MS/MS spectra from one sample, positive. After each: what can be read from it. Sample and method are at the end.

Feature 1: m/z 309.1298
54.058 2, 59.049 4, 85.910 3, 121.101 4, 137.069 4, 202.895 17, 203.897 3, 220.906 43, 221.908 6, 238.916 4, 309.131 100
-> Low-mass fragments fit 121.101 C9H13+, 59.049 C3H7O+. No confident formula. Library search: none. Retention time: 5.9 min.

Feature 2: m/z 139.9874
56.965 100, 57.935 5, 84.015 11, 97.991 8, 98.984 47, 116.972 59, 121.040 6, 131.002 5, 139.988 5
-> Reads as inorganic or metal-containing ion. Estimated probability 0.80. Retention time: 5.9 min.

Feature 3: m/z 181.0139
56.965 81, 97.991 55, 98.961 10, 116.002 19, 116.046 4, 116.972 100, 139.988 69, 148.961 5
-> Reads as inorganic or metal-containing ion. Estimated probability 0.80. Retention time: 5.9 min.

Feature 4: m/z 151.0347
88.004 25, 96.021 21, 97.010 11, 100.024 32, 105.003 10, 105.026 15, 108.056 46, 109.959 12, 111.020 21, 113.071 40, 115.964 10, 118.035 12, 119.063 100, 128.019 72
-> No confident formula. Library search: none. Retention time: 5.9 min.

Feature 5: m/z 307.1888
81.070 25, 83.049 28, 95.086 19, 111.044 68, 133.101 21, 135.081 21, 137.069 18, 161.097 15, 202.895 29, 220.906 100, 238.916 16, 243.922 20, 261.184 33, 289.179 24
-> Precursor loses H2O to 289.179, CH2O2 to 261.184. Composition C18H27O4+; not identified further. Estimated probability 0.99. Retention time: 6.0 min.

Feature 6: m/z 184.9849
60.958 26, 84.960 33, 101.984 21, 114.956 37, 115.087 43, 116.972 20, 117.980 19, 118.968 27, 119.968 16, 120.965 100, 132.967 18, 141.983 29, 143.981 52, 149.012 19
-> Reads as inorganic or metal-containing ion. Estimated probability 0.80. Retention time: 6.0 min.

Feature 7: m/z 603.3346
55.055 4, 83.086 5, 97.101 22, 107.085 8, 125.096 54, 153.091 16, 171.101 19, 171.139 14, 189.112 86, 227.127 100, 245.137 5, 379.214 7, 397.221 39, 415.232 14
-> Assigned ions: 227.127 C12H19O4+, 189.112 C9H17O4+. Tentative composition C30H51O12+. Retention time: 6.0 min.

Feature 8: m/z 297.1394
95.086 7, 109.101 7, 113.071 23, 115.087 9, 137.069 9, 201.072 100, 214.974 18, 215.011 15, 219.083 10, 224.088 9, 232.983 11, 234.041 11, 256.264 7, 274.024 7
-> Reads as metal adduct ion. Estimated probability 0.58. Retention time: 6.1 min.

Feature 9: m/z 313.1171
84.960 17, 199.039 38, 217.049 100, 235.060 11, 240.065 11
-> Tentative formulas, best first: C17H17N2O4+ (score 0.89, explains 60%). If right, neutral C17H16N2O4, [M+H]+. If C17H17N2O4+: peaks explained: 217.049 C12H9O4+, 199.039 C12H7O3+. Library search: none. Retention time: 6.1 min.

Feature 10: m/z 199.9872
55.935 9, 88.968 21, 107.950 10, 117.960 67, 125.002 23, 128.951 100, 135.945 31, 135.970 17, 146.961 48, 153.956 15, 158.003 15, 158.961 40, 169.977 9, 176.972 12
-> Reads as inorganic or metal-containing ion. Estimated probability 0.80. Retention time: 6.1 min.

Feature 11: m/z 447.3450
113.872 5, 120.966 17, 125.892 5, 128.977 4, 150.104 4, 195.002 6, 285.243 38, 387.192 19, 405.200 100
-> Tentative composition C28H47O4+. A better scan would help confirm this. Much of the strong signal is not assigned to this ion. Retention time: 6.1 min.

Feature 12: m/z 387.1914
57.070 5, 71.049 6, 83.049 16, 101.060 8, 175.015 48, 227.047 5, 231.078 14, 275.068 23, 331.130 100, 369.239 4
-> Precursor loses C4H8 to 331.130. Main product ions: 101.060 C5H9O2+, 83.049 C5H7O+. Tentative composition C21H27N2O5+. Retention time: 6.1 min.

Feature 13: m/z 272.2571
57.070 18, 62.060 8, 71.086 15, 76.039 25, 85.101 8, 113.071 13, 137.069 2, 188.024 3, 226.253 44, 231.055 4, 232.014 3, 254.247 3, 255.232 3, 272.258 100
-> Precursor loses CH2O2 to 226.253. Peaks explained: 226.253 C15H32N+, 76.039 C2H6NO2+. [M+H]+ of C16H33NO2; a weak lead is 2-(tetradecylamino)acetic acid, CCCCCCCCCCCCCCNCC(=O)O or something close to it. Estimated probability 0.50. Retention time: 6.1 min.
Chance of each structure for C16H33NO2 [M+H]+: 2-(tetradecylamino)acetic acid, CCCCCCCCCCCCCCNCC(=O)O (0.50); something else (0.50)

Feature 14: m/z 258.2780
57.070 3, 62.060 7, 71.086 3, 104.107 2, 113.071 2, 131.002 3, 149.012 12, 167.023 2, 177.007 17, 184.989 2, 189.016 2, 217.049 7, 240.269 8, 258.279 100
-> Precursor loses H2O to 240.269. Composition C16H36NO+; not identified further. A better scan would help confirm this. Retention time: 6.2 min.

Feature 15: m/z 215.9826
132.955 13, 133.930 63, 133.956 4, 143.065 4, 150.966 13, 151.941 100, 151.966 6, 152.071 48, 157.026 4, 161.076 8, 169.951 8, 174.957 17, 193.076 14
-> Reads as inorganic or metal-containing ion. Estimated probability 0.80. Retention time: 6.2 min.

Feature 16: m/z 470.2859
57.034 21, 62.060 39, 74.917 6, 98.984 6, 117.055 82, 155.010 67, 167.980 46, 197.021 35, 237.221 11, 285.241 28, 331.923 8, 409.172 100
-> Tentative composition C21H45NO8P+. This ion alone may not settle the call. Estimated probability 0.82. Retention time: 6.2 min.

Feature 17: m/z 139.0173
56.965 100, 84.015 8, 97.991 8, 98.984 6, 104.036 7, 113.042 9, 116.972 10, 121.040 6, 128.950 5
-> Likely calcium adduct ion: CaC4H7N2O+. Estimated probability 0.92. Retention time: 6.3 min.

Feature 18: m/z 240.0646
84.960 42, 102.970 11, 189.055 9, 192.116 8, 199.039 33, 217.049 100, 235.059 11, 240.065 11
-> Likely calcium adduct ion: CaC8H14N3O3+. Estimated probability 0.84. Retention time: 6.3 min.

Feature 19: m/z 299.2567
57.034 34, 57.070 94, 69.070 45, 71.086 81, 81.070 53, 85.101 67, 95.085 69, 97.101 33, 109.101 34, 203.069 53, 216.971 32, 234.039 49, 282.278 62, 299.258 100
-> Peaks explained: 95.085 C7H11+, 85.101 C6H13+, 81.070 C6H9+, 71.086 C5H11+, 69.070 C5H9+, 57.070 C4H9+. Tentatively the lipid MG 15:0 (C18H36O4, [M+H-H2O]+). Estimated probability 0.54. Retention time: 6.3 min.

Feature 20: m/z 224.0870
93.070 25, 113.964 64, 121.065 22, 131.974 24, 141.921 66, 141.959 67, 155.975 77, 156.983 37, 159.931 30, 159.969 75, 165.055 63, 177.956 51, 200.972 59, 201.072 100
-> Low-mass fragments fit 121.065 C8H9O+, 93.070 C7H9+. No confident formula. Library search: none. Retention time: 6.3 min.

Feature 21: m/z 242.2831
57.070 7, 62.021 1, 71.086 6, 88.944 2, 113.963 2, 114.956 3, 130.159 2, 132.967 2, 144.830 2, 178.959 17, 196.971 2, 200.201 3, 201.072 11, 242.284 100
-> Low-mass fragments fit 130.159 C8H20N+, 71.086 C5H11+, 57.070 C4H9+. No confident formula. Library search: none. Retention time: 6.4 min.

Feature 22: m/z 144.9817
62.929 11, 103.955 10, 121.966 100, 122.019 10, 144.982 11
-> Reads as inorganic or metal-containing ion. Estimated probability 0.80. Retention time: 6.4 min.

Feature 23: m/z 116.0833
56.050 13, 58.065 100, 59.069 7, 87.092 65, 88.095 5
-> Low-mass fragments fit 58.065 C3H8N+, 56.050 C3H6N+. No confident formula. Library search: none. Retention time: 6.4 min.

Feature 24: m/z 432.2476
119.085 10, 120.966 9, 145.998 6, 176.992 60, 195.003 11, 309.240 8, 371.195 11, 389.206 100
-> Assigned ions: 389.206 C17H35NaO6P+, 176.992 C3H7NaO5P+. Likely the lipid LPE O-14:1 (C19H40NO6P, [M+Na]+). Estimated probability 0.85. Retention time: 6.4 min.

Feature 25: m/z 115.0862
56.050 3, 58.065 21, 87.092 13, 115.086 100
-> Precursor loses CO to 87.092. Fragments: 87.092 C4H11N2+, 58.065 C3H8N+, 56.050 C3H6N+. Ion C5H11N2O+, likely [M+H]+ of C5H10N2O; structure open. Estimated probability 0.90. Retention time: 6.4 min.
Chance of each structure for C5H10N2O [M+H]+: 1,3-Dimethyl-2-imidazolidinone, CN1CCN(C)C1=O (0.34); 1-methylpiperazin-2-one, CN1CCNCC1=O (0.07); something else (0.59)

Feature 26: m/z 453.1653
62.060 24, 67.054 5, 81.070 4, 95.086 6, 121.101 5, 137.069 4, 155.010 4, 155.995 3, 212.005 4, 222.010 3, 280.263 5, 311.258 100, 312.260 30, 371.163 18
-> Low-mass fragments fit 95.086 C7H11+, 62.060 C2H8NO+. No confident formula. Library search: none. Retention time: 6.4 min.

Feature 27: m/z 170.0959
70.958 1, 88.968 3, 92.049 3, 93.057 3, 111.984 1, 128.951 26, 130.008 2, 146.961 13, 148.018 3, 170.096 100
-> Precursor loses C6H6 to 92.049. Tentative composition C12H12N+. Retention time: 6.4 min.

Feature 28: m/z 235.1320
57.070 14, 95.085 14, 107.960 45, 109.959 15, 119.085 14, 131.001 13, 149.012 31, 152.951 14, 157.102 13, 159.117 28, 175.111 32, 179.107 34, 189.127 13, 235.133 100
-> Precursor loses CH2O2 to 189.127, C2H4O2 to 175.111. Assigned ions: 179.107 C11H15O2+, 175.111 C12H15O+, 159.117 C12H15+, 119.085 C9H11+, 95.085 C7H11+, 57.070 C4H9+. Composition C14H19O3+; not identified further. Estimated probability 0.97. Retention time: 6.5 min.
Chance of each structure: CC(=O)OC1CCC2(C)C(C)CC3C(=O)OC32C1 as [M+H-H2O]+ (0.14); COC(=O)C1=CC(=O)C2(C)CCC=C(C)C2C1 as [M+H]+ (0.05); Talaperoxide d, CC1(C)CCC(=O)C2(C)OOC3CC12CCC3=O as [M+H-H2O]+ (0.04); something else (0.77)

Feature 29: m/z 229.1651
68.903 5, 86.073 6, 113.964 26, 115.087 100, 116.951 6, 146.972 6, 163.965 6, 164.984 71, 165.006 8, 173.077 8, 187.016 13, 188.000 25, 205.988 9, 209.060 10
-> Composition C10H21N4O2+; not identified further. Retention time: 6.5 min.

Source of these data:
Organism or sample type: Elephas maximus
Mass spectrometer: Q Exactive
Run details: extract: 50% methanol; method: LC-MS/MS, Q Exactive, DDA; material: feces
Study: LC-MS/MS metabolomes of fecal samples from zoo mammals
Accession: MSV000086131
